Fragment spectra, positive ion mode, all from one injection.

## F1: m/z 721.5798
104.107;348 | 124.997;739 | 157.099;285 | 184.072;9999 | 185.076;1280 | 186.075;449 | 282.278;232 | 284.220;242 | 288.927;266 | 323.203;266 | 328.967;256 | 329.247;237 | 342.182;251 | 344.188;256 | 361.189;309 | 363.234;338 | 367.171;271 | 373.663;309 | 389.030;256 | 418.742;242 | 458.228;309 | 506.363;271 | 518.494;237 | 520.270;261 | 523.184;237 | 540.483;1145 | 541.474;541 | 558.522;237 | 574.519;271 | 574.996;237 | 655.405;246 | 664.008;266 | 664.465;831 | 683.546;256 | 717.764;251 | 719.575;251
Tentatively the lipid SM 34:0;O3 (C39H81N2O7P, [M+H]+). Another ion of the same compound would help confirm this. Eluted at 12.2 min.
Annotated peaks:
- 541.474 = C33H66O3P+
- 184.072 = C5H15NO4P+
- 124.997 = C4HN2O3+

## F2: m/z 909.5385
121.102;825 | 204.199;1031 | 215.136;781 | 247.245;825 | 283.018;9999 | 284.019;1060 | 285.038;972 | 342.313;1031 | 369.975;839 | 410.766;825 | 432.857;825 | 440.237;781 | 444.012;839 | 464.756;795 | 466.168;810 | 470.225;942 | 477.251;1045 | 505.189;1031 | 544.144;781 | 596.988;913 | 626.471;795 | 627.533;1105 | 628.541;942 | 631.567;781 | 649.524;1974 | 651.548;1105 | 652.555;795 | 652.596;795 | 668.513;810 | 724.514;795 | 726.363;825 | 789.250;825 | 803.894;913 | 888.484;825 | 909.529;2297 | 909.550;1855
Tentatively the lipid PI 38:4 (C47H83O13P, [M+Na]+). A better scan would help confirm this. Eluted at 12.0 min.
Annotated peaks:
- 909.550 = precursor
- 283.018 = C6H13NaO9P+
- 121.102 = C9H13+

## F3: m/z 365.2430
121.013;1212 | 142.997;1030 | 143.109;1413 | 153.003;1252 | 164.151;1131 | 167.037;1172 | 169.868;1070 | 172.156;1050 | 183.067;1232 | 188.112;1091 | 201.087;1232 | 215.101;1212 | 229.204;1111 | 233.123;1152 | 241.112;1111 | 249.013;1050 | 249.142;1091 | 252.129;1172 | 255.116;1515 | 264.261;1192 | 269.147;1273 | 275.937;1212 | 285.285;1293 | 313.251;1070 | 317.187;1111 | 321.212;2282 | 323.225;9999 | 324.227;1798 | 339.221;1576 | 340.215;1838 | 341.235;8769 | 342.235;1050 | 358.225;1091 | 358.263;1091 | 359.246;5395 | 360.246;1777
The ion is C23H34NaO2+. Another ion of the same compound would help confirm this. Some main peaks are unassigned, so the spectrum may be mixed. Eluted at 12.1 min.

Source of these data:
Sample origin: Mus musculus
Instrument: maXis
Preparation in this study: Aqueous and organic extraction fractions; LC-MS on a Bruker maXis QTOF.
Run details: extract: aqueous
Project: Mouse dataset
MassIVE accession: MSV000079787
